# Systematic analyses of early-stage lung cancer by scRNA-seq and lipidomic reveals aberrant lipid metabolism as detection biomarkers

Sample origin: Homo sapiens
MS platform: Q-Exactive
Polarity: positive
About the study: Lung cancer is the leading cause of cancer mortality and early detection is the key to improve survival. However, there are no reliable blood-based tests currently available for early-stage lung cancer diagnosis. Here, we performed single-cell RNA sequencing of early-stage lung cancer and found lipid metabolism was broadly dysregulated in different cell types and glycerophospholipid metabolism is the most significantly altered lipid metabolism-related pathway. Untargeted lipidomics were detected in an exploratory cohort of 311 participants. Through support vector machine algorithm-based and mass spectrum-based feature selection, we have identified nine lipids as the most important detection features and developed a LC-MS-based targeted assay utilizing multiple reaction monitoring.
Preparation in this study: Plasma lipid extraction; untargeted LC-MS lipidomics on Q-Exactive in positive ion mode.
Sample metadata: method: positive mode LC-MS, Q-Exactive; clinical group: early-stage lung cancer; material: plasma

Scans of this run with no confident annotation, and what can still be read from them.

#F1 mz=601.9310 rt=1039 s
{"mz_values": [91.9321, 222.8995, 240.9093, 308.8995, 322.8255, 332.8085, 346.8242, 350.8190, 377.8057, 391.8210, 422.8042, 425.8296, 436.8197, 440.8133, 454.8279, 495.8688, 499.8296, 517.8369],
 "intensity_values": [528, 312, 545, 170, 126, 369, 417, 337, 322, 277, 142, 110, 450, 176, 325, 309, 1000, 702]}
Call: Reads as inorganic or metal-containing ion. Confidence 0.80.

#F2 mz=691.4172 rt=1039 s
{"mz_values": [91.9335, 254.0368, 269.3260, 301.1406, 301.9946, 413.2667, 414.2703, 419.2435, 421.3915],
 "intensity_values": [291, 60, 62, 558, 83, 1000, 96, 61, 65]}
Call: Ion C40H60NaO8+, likely [M+Na]+ of C40H60O8; structure open. Confidence 0.80.

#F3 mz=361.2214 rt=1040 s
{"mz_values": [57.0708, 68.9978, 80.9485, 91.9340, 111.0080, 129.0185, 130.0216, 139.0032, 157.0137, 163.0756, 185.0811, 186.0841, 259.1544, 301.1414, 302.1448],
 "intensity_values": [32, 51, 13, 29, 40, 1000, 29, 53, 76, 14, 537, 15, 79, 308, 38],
 "annotation": ["", "C3HO2+", "", "", "C5H3O3+", "C5H5O4+", "", "", "C6H5O5+", "", "C9H13O4+", "", "C13H23O5+", "", ""]}
Call: [M+H]+ of C18H32O7; probably Tributyl citrate, CCCCOC(=O)CC(O)(CC(=O)OCCCC)C(=O)OCCCC or a near isomer. Confidence 0.89.
Structure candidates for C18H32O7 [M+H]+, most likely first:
- Tributyl citrate, CCCCOC(=O)CC(O)(CC(=O)OCCCC)C(=O)OCCCC (0.40)
- tris(2-methylpropyl) 2-hydroxypropane-1,2,3-tricarboxylate, CC(C)COC(=O)CC(O)(CC(=O)OCC(C)C)C(=O)OCC(C)C (0.05)
- something else (0.55)

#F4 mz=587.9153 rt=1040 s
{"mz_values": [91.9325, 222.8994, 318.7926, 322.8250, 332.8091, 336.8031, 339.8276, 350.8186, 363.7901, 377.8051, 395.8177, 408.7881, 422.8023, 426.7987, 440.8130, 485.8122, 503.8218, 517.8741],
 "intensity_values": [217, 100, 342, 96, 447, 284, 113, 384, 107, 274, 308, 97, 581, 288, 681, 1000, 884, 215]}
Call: Reads as inorganic or metal-containing ion. Confidence 0.80.

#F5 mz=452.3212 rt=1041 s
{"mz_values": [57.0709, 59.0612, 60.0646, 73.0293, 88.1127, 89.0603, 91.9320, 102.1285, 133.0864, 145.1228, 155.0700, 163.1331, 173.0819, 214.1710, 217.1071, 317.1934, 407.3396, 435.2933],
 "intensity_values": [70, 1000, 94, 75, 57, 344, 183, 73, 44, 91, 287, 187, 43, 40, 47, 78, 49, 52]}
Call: Composition C22H46NO8+; not identified further. Some main peaks are unassigned, so the spectrum may be mixed.

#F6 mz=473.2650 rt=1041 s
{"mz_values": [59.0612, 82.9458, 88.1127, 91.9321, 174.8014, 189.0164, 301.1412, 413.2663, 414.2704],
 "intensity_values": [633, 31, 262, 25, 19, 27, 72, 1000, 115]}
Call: Small ions: 88.1127 C5H14N+, 59.0612 C2H7N2+.

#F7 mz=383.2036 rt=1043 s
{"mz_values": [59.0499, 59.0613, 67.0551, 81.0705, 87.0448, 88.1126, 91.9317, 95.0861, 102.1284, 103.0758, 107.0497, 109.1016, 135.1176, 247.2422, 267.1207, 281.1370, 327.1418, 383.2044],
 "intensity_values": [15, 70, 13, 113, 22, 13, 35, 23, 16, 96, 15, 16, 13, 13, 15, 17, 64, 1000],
 "annotation": ["C3H7O+", "", "C5H7+", "C6H9+", "C4H7O2+", "", "", "C7H11+", "", "C5H11O2+", "C7H7O+", "C8H13+", "C10H15+", "", "C12H20NaO5+", "", "C14H24NaO7+ (C4H8 lost)", "precursor"]}
Call: [M+Na]+ of C18H32O7, probably Tributyl citrate, CCCCOC(=O)CC(O)(CC(=O)OCCCC)C(=O)OCCCC. A better scan would help confirm this. Confidence 0.74.
Structure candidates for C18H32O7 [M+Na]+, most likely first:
- Tributyl citrate, CCCCOC(=O)CC(O)(CC(=O)OCCCC)C(=O)OCCCC (0.74)
- something else (0.26)

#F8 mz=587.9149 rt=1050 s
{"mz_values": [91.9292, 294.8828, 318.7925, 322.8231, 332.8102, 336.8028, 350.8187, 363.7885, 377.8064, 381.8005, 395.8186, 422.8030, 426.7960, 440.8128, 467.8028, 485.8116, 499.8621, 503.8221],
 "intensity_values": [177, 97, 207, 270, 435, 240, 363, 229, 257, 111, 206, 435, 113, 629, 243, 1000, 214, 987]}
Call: Reads as inorganic or metal-containing ion. Confidence 0.80.

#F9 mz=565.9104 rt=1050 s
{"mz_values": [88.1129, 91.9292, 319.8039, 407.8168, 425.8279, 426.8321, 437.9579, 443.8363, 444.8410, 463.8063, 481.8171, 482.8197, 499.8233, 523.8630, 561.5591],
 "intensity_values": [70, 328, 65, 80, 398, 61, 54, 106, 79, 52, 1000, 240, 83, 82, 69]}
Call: Reads as inorganic or metal-containing ion. Confidence 0.80.

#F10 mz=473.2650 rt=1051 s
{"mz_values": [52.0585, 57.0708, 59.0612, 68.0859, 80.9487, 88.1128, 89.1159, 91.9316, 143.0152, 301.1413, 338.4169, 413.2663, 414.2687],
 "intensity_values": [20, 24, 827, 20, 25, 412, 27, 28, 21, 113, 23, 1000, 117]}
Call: Small ions: 88.1128 C5H14N+, 59.0612 C2H7N2+. Formula candidates: C26H37N2O6+ 0.19.

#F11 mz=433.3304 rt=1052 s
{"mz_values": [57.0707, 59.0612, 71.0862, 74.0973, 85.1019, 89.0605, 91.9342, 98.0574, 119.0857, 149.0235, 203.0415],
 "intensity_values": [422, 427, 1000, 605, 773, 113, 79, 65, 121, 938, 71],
 "annotation": ["C4H9+", "", "C5H11+", "", "C6H13+", "", "", "", "C9H11+", "C8H5O3+", ""]}
Call: Ion C27H45O4+, likely [M+H]+ of C27H44O4; structure open. Confidence 0.88.
Structure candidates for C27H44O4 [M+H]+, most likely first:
- CC(C)CCCCCCCOC(=O)c1ccccc1C(=O)OCCCCCCC(C)C (0.14)
- 2-O-decyl 1-O-nonyl benzene-1,2-dicarboxylate, CCCCCCCCCCOC(=O)c1ccccc1C(=O)OCCCCCCCCC (0.09)
- something else (0.77)

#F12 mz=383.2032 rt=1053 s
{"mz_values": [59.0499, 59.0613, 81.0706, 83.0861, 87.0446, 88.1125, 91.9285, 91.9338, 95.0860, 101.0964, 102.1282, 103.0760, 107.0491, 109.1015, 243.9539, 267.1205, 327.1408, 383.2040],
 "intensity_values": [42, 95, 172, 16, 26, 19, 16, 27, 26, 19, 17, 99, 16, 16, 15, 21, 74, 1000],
 "annotation": ["C3H7O+", "", "C6H9+", "C6H11+", "C4H7O2+", "", "", "", "C7H11+", "C6H13O+", "", "C5H11O2+", "C7H7O+", "C8H13+", "", "C12H20NaO5+", "C14H24NaO7+ (C4H8 lost)", "precursor"]}
Call: [M+Na]+ of C18H32O7, probably Tributyl citrate, CCCCOC(=O)CC(O)(CC(=O)OCCCC)C(=O)OCCCC. A better scan would help confirm this. Confidence 0.74.
Structure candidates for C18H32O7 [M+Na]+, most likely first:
- Tributyl citrate, CCCCOC(=O)CC(O)(CC(=O)OCCCC)C(=O)OCCCC (0.74)
- something else (0.26)

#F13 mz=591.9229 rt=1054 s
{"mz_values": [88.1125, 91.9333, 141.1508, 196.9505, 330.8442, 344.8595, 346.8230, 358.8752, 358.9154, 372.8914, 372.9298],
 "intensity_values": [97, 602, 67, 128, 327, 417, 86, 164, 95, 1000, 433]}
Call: Reads as inorganic or metal-containing ion. Confidence 0.80.

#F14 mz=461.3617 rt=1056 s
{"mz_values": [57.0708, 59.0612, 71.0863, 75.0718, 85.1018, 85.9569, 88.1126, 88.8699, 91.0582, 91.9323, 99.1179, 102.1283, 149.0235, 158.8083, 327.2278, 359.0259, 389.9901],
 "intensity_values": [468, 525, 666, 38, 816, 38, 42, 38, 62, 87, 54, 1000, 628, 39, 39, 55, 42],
 "annotation": ["C4H9+", "", "C5H11+", "", "C6H13+", "", "", "", "", "", "C7H15+", "", "C8H5O3+", "", "", "", ""]}
Call: Ion C29H49O4+, likely [M+H]+ of C29H48O4; structure open. Confidence 0.87.

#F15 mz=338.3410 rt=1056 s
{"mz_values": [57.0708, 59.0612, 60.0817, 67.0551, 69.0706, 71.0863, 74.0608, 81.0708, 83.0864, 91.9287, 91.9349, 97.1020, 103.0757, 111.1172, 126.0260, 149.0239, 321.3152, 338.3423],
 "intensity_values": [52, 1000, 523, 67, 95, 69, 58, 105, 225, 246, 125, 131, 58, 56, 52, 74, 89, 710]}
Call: Ion C22H44NO+, likely [M+H]+ of C22H43NO; structure open.

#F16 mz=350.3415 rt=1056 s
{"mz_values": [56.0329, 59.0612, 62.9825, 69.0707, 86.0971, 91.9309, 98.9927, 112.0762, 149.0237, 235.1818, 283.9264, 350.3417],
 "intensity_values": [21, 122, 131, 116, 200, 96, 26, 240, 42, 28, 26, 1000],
 "annotation": ["", "", "", "C5H9+", "C5H12N+", "", "", "C6H10NO+", "", "", "", "precursor"]}
Call: Ion C23H44NO+, likely [M+H]+ of C23H43NO; structure open. Confidence 0.86.

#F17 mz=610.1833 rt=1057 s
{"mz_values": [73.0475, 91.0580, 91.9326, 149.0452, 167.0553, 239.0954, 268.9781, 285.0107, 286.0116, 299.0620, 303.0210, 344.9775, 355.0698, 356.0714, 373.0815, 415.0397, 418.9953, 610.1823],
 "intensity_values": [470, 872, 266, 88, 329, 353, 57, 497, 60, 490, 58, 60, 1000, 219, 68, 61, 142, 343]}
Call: Reads as siloxane background ion. Confidence 0.95.

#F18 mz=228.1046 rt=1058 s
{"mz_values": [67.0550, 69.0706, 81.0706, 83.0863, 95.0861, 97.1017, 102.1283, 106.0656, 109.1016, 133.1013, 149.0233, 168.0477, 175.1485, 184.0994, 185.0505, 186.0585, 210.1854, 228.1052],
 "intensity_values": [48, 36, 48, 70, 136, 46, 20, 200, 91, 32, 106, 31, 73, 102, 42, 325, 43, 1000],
 "annotation": ["C5H7+", "C5H9+", "C6H9+", "C6H11+", "C7H11+", "C7H13+", "", "C7H8N+", "C8H13+", "C10H13+ (CH5NO2S lost)", "", "C8H10NOS+ (C3H8O lost)", "", "", "", "C8H12NO2S+ (C3H6 lost)", "", "precursor"]}
Call: Tentative composition C11H18NO2S+. The call may need more than this one scan. Confidence 0.75.

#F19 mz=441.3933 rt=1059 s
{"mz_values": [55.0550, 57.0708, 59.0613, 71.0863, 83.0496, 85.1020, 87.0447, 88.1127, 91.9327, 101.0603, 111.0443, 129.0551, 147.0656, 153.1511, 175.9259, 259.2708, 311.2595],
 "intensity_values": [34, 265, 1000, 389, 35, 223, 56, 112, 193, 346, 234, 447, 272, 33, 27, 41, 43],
 "annotation": ["", "C4H9+", "", "C5H11+", "", "C6H13+", "C4H7O2+", "", "", "C5H9O2+", "C6H7O2+", "C6H9O3+", "C6H11O4+", "", "", "", "C19H35O3+"]}
Call: Ion C27H53O4+, likely [M+H]+ of C27H52O4; structure open. Class: Fatty Acyls. Confidence 0.90.
Structure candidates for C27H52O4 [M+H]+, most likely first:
- CCCCCCCCCCCCCOC(=O)CCCCC(=O)OCCCCCCCC (in silico) (0.14)
- something else (0.86)

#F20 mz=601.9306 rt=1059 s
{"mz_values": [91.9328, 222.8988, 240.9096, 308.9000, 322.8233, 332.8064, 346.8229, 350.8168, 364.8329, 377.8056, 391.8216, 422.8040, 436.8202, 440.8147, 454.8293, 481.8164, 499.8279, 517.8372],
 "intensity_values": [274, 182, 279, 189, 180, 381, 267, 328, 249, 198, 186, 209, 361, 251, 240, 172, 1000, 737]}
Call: Reads as inorganic or metal-containing ion. Confidence 0.80.

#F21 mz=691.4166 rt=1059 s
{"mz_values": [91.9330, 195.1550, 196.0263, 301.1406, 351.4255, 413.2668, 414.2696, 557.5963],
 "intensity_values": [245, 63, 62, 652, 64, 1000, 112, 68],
 "annotation": ["", "", "", "C16H22NaO4+", "", "", "", ""]}
Call: Ion C40H60NaO8+, likely [M+Na]+ of C40H60O8; structure open. A better scan would help confirm this. Confidence 0.74.
Structure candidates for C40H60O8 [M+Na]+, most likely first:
- CCC(C)C(=O)c1c(O)c(CC=C(C)C)c(O)c(C(CCCCC(C)C)c2c(O)c(CC=C(C)C)c(O)c(C(O)C(C)CC)c2O)c1O (in silico) (0.13)
- something else (0.87)

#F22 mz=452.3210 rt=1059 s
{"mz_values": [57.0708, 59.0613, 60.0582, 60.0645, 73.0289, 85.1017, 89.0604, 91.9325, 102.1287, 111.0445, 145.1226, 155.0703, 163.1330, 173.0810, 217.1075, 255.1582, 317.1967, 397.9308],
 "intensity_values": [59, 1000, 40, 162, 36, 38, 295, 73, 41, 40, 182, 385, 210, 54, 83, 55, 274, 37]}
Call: Composition C22H46NO8+; not identified further. Some main peaks are unassigned, so the spectrum may be mixed.

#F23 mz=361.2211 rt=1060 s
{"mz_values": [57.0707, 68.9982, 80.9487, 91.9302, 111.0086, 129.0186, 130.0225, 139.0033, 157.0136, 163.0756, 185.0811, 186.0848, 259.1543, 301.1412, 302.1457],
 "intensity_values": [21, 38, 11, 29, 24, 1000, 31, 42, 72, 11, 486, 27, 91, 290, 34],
 "annotation": ["", "", "", "", "", "C5H5O4+", "", "", "C6H5O5+", "", "C9H13O4+", "", "C13H23O5+", "", ""]}
Call: [M+H]+ of C18H32O7; probably Tributyl citrate, CCCCOC(=O)CC(O)(CC(=O)OCCCC)C(=O)OCCCC or a near isomer. Class: Carboxylic acids and derivatives. Confidence 0.89.
Structure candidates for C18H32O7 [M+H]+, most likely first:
- Tributyl citrate, CCCCOC(=O)CC(O)(CC(=O)OCCCC)C(=O)OCCCC (0.40)
- tris(2-methylpropyl) 2-hydroxypropane-1,2,3-tricarboxylate, CC(C)COC(=O)CC(O)(CC(=O)OCC(C)C)C(=O)OCC(C)C (0.05)
- something else (0.55)

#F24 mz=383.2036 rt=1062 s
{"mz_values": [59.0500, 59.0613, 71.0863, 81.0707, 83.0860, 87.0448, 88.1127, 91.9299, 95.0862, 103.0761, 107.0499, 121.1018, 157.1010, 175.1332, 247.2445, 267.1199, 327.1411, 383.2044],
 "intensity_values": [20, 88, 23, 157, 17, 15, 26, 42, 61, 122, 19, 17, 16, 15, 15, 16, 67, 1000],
 "annotation": ["C3H7O+", "", "C5H11+", "C6H9+", "C6H11+", "C4H7O2+", "", "", "C7H11+", "C5H11O2+", "C7H7O+", "C9H13+", "C12H13+", "C9H19O3+", "", "C12H20NaO5+", "C14H24NaO7+ (C4H8 lost)", "precursor"]}
Call: [M+Na]+ of C18H32O7, probably Tributyl citrate, CCCCOC(=O)CC(O)(CC(=O)OCCCC)C(=O)OCCCC. A better scan would help confirm this. Confidence 0.74.
Structure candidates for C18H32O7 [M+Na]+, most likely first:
- Tributyl citrate, CCCCOC(=O)CC(O)(CC(=O)OCCCC)C(=O)OCCCC (0.74)
- something else (0.26)

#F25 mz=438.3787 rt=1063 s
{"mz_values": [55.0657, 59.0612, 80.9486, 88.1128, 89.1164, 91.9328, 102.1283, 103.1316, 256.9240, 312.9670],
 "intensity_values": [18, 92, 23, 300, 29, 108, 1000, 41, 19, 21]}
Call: Tentative composition C23H52NO6+. A better scan would help confirm this. Confidence 0.75.
